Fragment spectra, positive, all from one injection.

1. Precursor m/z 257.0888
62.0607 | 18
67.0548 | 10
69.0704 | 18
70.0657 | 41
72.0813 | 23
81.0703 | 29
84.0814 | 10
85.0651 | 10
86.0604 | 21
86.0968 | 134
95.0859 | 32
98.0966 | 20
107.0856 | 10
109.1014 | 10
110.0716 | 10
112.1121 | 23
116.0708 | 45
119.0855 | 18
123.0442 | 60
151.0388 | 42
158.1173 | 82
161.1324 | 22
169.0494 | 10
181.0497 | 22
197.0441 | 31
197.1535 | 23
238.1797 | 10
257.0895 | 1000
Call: Ion formula C12H14N2NaO3+; adduct and structure open. This ion alone may not settle the call. (p = 0.98). tR 529 s.
Peaks: m/z 62.0607 C2H8NO+ (loss of C10H6NNaO2); m/z 67.0548 C5H7+ (loss of C7H7N2NaO3); m/z 69.0704 C5H9+ (loss of C7H5N2NaO3); m/z 70.0657 C4H8N+ (loss of C8H6NNaO3); m/z 72.0813 C4H10N+ (loss of C8H4NNaO3); m/z 81.0703 C6H9+ (loss of C6H5N2NaO3); m/z 84.0814 C5H10N+ (loss of C7H4NNaO3); m/z 85.0651 C5H9O+ (loss of C7H5N2NaO2); m/z 86.0604 C4H8NO+ (loss of C8H6NNaO2); m/z 95.0859 C7H11+ (loss of C5H3N2NaO3); m/z 98.0966 C6H12N+ (loss of C6H2NNaO3); m/z 107.0856 C8H11+ (loss of C4H3N2NaO3); m/z 109.1014 C8H13+ (loss of C4HN2NaO3); m/z 116.0708 C5H10NO2+ (loss of C7H4NNaO); m/z 119.0855 C9H11+ (loss of C3H3N2NaO3); m/z 123.0442 C7H7O2+ (loss of C5H7N2NaO); m/z 151.0388 C8H7O3+ (loss of C4H7N2Na); m/z 181.0497 C10H8NNaO+•; m/z 197.0441 C10H8NNaO2+•; m/z 257.0895 precursor

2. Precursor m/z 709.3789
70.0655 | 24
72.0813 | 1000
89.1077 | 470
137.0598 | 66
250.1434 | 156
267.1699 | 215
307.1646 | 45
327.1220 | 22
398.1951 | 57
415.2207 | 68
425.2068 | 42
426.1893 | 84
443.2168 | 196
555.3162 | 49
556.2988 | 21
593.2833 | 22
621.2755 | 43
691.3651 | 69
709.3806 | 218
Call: Low-mass fragments fit 137.0598 C8H9O2+, 89.1077 C4H13N2+. Formula: undetermined. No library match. tR 529 s.

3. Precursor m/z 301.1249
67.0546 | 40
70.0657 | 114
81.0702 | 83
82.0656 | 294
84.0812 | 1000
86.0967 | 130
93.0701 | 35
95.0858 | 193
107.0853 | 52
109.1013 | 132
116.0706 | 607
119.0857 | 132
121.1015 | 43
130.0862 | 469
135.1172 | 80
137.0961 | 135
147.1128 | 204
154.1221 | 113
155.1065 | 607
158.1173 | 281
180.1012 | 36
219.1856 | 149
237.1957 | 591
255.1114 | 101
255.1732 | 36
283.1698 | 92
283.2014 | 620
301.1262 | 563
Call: Low-mass fragments fit 158.1173 C8H16NO2+, 155.1065 C9H15O2+, 154.1221 C9H16NO+, 137.0961 C9H13O+, 135.1172 C10H15+, 119.0857 C9H11+, 109.1013 C8H13+, 107.0853 C8H11+, 95.0858 C7H11+, 86.0967 C5H12N+, 84.0812 C5H10N+, 81.0702 C6H9+. Formula: undetermined. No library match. tR 530 s.

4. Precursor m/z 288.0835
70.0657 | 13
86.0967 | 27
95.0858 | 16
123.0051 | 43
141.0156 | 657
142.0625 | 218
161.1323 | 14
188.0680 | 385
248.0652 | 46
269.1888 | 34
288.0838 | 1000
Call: [M+Na]+ of C13H15NO5, probably N-succinyl-phenylalanine, O=C(O)CCC(=O)NC(Cc1ccccc1)C(=O)O. Class: Carboxylic acids and derivatives. (p = 0.78). tR 530 s.
Peaks: m/z 86.0967 C5H12N+; m/z 123.0051 C4H4NaO3+ (loss of C9H11NO2); m/z 141.0156 C4H6NaO4+ (loss of C9H9NO); m/z 142.0625 C8H9NNa+ (loss of C5H6O5); m/z 188.0680 C9H11NNaO2+ (loss of C4H4O3); m/z 288.0838 precursor
Candidates for C13H15NO5 [M+Na]+, with the chance of each: N-succinyl-phenylalanine, O=C(O)CCC(=O)NC(Cc1ccccc1)C(=O)O 0.78; other 0.22

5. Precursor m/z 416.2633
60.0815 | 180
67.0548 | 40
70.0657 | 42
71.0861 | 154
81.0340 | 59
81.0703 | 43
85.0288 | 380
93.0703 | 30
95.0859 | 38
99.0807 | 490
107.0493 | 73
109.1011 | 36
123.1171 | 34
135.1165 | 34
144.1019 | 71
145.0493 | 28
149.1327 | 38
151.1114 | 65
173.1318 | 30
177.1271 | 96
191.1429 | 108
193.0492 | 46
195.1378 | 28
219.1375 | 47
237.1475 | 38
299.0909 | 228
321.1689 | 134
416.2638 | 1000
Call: A weak lead: CAR 14:2;O3, C21H37NO7, [M+H]+. (p = 0.57). tR 530 s.
Peaks: m/z 60.0815 C3H10N+; m/z 67.0548 C5H7+; m/z 70.0657 C4H8N+; m/z 71.0861 C5H11+; m/z 81.0340 C5H5O+; m/z 81.0703 C6H9+; m/z 85.0288 C4H5O2+; m/z 93.0703 C7H9+; m/z 95.0859 C7H11+; m/z 99.0807 C6H11O+; m/z 107.0493 C7H7O+; m/z 109.1011 C8H13+; m/z 123.1171 C9H15+; m/z 135.1165 C10H15+; m/z 144.1019 C7H14NO2+; m/z 145.0493 C6H9O4+; m/z 149.1327 C11H17+; m/z 151.1114 C10H15O+; m/z 173.1318 C13H17+; m/z 177.1271 C12H17O+; m/z 191.1429 C13H19O+; m/z 193.0492 C10H9O4+; m/z 195.1378 C12H19O2+; m/z 219.1375 C14H19O2+ (loss of C7H19NO5); m/z 237.1475 C14H21O3+ (loss of C7H17NO4); m/z 321.1689 C18H25O5+ (loss of C3H13NO2); m/z 416.2638 precursor

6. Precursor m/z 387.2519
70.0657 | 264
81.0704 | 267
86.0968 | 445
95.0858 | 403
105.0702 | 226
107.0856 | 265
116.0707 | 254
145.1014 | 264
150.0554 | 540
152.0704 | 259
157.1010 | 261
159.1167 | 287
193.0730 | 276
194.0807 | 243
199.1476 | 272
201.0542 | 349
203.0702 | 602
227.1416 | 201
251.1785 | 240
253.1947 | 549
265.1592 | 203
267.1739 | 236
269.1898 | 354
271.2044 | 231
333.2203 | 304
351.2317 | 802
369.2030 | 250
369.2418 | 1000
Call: Losses from the precursor: H2O to 369.2418, 2 H2O to 351.2317, 3 H2O to 333.2203. Low-mass fragments fit 159.1167 C12H15+, 157.1010 C12H13+, 152.0704 C8H10NO2+, 145.1014 C11H13+, 116.0707 C5H10NO2+, 107.0856 C8H11+, 105.0702 C8H9+, 95.0858 C7H11+, 86.0968 C5H12N+. Formula: undetermined. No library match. tR 532 s.

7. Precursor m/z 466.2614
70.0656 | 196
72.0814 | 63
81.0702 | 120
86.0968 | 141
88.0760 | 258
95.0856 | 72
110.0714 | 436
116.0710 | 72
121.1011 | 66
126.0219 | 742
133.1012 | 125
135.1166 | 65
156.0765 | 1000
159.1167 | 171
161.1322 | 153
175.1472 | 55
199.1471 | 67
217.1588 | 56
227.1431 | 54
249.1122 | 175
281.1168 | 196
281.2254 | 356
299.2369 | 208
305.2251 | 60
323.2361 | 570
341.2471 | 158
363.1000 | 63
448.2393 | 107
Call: Tentative composition C25H40NO5S+. (p = 0.70). tR 533 s.
Peaks: m/z 70.0656 C4H8N+; m/z 72.0814 C4H10N+; m/z 81.0702 C6H9+; m/z 86.0968 C5H12N+; m/z 88.0760 C4H10NO+; m/z 95.0856 C7H11+; m/z 116.0710 C5H10NO2+; m/z 121.1011 C9H13+; m/z 126.0219 C2H8NO3S+; m/z 133.1012 C10H13+; m/z 135.1166 C10H15+; m/z 159.1167 C12H15+; m/z 161.1322 C12H17+; m/z 175.1472 C13H19+; m/z 199.1471 C15H19+; m/z 217.1588 C15H21O+; m/z 227.1431 C16H19O+; m/z 249.1122 C14H17O4+; m/z 281.2254 C21H29+ (loss of C4H11NO5S); m/z 299.2369 C21H31O+ (loss of C4H9NO4S); m/z 323.2361 C23H31O+ (loss of C2H9NO4S); m/z 341.2471 C23H33O2+ (loss of C2H7NO3S)

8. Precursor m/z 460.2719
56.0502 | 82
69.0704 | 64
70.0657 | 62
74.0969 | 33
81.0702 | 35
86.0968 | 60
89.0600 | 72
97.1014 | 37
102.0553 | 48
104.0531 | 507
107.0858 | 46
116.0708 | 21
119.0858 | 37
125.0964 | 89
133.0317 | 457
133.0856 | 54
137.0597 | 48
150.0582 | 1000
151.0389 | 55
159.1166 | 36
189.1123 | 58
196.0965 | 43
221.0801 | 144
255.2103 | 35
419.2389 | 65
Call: Tentative composition C23H42NO6S+. Class: Carboxylic acids and derivatives. (p = 0.76). tR 533 s.
Peaks: m/z 56.0502 C3H6N+; m/z 69.0704 C5H9+; m/z 70.0657 C4H8N+; m/z 86.0968 C5H12N+; m/z 102.0553 C4H8NO2+; m/z 104.0531 C4H10NS+; m/z 107.0858 C8H11+; m/z 125.0964 C8H13O+; m/z 133.0317 C5H9O2S+; m/z 137.0597 C8H9O2+; m/z 150.0582 C5H12NO2S+; m/z 151.0389 C8H7O3+; m/z 189.1123 C9H17O4+; m/z 196.0965 C10H14NO3+; m/z 221.0801 C12H13O4+

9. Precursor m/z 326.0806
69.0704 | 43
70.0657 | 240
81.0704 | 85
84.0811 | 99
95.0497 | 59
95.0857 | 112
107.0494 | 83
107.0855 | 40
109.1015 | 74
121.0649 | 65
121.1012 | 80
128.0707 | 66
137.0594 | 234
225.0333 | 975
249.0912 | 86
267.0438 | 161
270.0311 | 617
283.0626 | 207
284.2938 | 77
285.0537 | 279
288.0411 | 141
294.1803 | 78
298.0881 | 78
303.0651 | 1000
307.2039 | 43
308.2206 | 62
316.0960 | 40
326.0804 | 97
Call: Low-mass fragments fit 128.0707 C6H10NO2+, 121.1012 C9H13+, 121.0649 C8H9O+, 109.1015 C8H13+, 107.0494 C7H7O+, 95.0857 C7H11+, 84.0811 C5H10N+. Formula: undetermined. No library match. tR 534 s.

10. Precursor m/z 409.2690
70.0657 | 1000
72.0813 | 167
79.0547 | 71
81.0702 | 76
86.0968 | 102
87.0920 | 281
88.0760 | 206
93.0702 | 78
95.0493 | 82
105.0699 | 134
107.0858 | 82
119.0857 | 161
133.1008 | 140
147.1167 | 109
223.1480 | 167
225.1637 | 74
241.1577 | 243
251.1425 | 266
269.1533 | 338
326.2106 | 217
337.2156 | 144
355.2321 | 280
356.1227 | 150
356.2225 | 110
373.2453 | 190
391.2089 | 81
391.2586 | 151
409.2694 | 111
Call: Losses from the precursor: H2O to 391.2586. Low-mass fragments fit 147.1167 C11H15+, 133.1008 C10H13+, 119.0857 C9H11+, 107.0858 C8H11+, 105.0699 C8H9+, 95.0493 C6H7O+, 93.0702 C7H9+, 88.0760 C4H10NO+, 87.0920 C4H11N2+, 86.0968 C5H12N+, 81.0702 C6H9+, 79.0547 C6H7+. Formula: undetermined. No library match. tR 534 s.

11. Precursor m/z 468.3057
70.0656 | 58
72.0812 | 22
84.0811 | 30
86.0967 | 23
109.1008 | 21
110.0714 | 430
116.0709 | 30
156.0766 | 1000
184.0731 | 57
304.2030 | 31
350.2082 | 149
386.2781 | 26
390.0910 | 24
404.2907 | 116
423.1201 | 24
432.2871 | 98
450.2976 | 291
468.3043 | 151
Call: Tentative composition C24H42N3O6+. (p = 0.66). tR 534 s.
Peaks: m/z 70.0656 C4H8N+; m/z 110.0714 C5H8N3+; m/z 156.0766 C6H10N3O2+; m/z 404.2907 C23H38N3O3+ (loss of CH2O2 + H2O); m/z 468.3043 precursor

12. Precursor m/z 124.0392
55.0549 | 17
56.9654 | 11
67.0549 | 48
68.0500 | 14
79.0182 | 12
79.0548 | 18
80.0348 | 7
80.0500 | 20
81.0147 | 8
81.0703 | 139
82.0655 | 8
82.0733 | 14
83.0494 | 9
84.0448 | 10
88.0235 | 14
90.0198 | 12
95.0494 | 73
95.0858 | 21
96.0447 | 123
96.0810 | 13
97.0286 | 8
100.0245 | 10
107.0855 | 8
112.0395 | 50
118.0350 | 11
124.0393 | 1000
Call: Ion formula C6H6NO2+; adduct and structure open. tR 535 s.

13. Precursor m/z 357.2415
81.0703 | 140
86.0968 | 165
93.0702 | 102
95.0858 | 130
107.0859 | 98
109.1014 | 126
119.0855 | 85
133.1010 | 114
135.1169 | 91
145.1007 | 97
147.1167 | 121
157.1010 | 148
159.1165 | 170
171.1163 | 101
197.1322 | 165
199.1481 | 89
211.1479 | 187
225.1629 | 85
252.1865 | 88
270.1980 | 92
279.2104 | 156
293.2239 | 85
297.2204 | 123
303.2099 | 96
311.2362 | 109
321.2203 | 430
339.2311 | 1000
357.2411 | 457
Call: Losses from the precursor: H2O to 339.2311, 2 H2O to 321.2203, CH2O2 to 311.2362, C2H4O2 to 297.2204. Low-mass fragments fit 171.1163 C13H15+, 159.1165 C12H15+, 157.1010 C12H13+, 147.1167 C11H15+, 145.1007 C11H13+, 135.1169 C10H15+, 133.1010 C10H13+, 119.0855 C9H11+, 109.1014 C8H13+, 107.0859 C8H11+, 95.0858 C7H11+, 93.0702 C7H9+, 86.0968 C5H12N+, 81.0703 C6H9+. Formula: undetermined. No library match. tR 535 s.

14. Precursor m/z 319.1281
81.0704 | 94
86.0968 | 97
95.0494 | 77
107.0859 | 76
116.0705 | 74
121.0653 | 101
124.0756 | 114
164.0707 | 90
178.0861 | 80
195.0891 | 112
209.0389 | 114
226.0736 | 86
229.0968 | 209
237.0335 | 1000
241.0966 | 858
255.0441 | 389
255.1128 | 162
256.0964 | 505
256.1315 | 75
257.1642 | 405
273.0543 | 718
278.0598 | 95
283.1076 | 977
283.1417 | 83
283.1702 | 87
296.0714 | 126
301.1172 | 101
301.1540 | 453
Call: Tentative composition C16H19N2O5+. tR 537 s.

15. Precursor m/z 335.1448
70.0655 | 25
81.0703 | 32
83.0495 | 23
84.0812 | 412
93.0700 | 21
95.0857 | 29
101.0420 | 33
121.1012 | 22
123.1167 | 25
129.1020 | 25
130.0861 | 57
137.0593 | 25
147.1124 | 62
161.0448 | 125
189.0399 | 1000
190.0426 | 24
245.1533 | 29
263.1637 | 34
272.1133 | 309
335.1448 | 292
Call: [M+H]+ of C14H26N2O3S2, probably Lipoyllysine, NC(CCCCNC(=O)CCCCC1CCSS1)C(=O)O. Class: Dithiolanes. (p = 0.71). tR 538 s.
Peaks: m/z 84.0812 C5H10N+; m/z 130.0861 C6H12NO2+ (piece *CCCCC(N)C(=O)O); m/z 147.1124 C6H15N2O2+ (piece *NCCCCC(N)C(=O)O); m/z 161.0448 C7H13S2+ (piece *CCCCC1CCSS1); m/z 189.0399 C8H13OS2+ (piece *C(=O)CCCCC1CCSS1); m/z 272.1133 C13H22NOS2+ (loss of CH5NO2); m/z 335.1448 precursor
Candidates for C14H26N2O3S2 [M+H]+, with the chance of each: Lipoyllysine, NC(CCCCNC(=O)CCCCC1CCSS1)C(=O)O 0.71; 6-amino-2-[5-(dithiolan-3-yl)pentanoylamino]hexanoic acid, NCCCCC(NC(=O)CCCCC1CCSS1)C(=O)O 0.04; other 0.25

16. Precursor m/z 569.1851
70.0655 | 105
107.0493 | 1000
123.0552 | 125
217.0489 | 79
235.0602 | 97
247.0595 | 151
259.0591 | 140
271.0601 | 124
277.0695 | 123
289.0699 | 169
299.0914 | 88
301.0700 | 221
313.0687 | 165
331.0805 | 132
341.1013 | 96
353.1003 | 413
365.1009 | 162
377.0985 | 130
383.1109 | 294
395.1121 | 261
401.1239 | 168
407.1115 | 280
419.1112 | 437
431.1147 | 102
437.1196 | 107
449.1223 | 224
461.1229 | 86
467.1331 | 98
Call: Low-mass fragments fit 123.0552 C6H7N2O+, 107.0493 C7H7O+, 70.0655 C4H8N+. Formula: undetermined. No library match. tR 538 s.

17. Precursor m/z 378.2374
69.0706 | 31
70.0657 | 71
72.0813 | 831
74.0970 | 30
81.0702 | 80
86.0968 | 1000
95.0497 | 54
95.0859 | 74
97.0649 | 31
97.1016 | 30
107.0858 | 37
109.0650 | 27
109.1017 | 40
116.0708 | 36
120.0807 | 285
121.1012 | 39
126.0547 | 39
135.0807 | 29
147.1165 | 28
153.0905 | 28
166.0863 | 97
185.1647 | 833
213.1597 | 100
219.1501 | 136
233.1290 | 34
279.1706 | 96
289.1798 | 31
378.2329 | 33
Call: Tentatively Val-Phe-Ile, CCC(C)C(NC(=O)C(Cc1ccccc1)NC(=O)C(N)C(C)C)C(=O)O or a related isomer (C20H31N3O4, [M+H]+). Class: Polypeptides. (p = 0.52). tR 539 s.
Peaks: m/z 70.0657 C4H8N+; m/z 72.0813 C4H10N+; m/z 81.0702 C6H9+; m/z 86.0968 C5H12N+; m/z 95.0497 C6H7O+; m/z 95.0859 C7H11+; m/z 109.1017 C8H13+; m/z 120.0807 C8H10N+; m/z 166.0863 C9H12NO2+; m/z 185.1647 C10H21N2O+ (loss of C10H11NO3); m/z 213.1597 C11H21N2O2+ (loss of C9H11NO2); m/z 279.1706 C15H23N2O3+ (loss of C5H9NO)

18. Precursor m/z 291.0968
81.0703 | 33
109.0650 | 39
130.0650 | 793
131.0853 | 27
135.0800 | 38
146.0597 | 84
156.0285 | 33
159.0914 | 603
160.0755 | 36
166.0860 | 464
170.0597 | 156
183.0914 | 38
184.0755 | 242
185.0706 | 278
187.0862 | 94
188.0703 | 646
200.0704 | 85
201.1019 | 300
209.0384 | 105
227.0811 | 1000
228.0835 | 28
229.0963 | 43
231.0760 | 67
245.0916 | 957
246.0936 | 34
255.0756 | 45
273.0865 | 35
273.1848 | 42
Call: Tentatively Malonyltryptophan, O=C(O)CC(=O)NC(Cc1c[nH]c2ccccc12)C(=O)O (C14H14N2O5, [M+H]+). Class: Carboxylic acids and derivatives. (p = 0.66). tR 540 s.
Peaks: m/z 130.0650 C9H8N+ (loss of C5H7NO5); m/z 146.0597 C9H8NO+ (loss of C5H7NO4); m/z 159.0914 C10H11N2+ (loss of C4H4O5); m/z 166.0860 C9H12NO2+ (loss of C5H3NO3); m/z 170.0597 C11H8NO+ (loss of C3H7NO4); m/z 184.0755 C12H10NO+ (loss of C2H5NO4); m/z 185.0706 C11H9N2O+ (loss of C3H6O4); m/z 187.0862 C11H11N2O+ (loss of C3H4O4); m/z 188.0703 C11H10NO2+ (loss of C3H5NO3); m/z 200.0704 C12H10NO2+ (loss of C2H5NO3); m/z 201.1019 C12H13N2O+ (loss of C2H2O4); m/z 227.0811 C13H11N2O2+ (loss of CH2O2 + H2O); m/z 229.0963 C13H13N2O2+ (loss of CH2O3); m/z 231.0760 C12H11N2O3+ (loss of C2H4O2); m/z 245.0916 C13H13N2O3+ (loss of CH2O2); m/z 255.0756 C14H11N2O3+ (loss of 2 H2O)
Candidates for C14H14N2O5 [M+H]+, with the chance of each: Malonyltryptophan, O=C(O)CC(=O)NC(Cc1c[nH]c2ccccc12)C(=O)O 0.66; other 0.34

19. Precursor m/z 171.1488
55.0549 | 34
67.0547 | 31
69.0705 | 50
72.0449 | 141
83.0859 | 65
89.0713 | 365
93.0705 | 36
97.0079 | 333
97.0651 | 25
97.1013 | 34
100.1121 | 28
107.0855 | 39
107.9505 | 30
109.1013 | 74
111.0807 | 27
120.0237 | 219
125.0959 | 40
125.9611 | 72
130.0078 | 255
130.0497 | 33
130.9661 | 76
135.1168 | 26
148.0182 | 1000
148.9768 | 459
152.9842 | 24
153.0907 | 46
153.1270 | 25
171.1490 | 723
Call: Tentative composition C9H19N2O+. This spectrum alone may not be enough to confirm it. Some main peaks are unassigned, so the spectrum may be mixed. tR 540 s.

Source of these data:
Source: Mus musculus
Treatment: high-fat diet
Dataset: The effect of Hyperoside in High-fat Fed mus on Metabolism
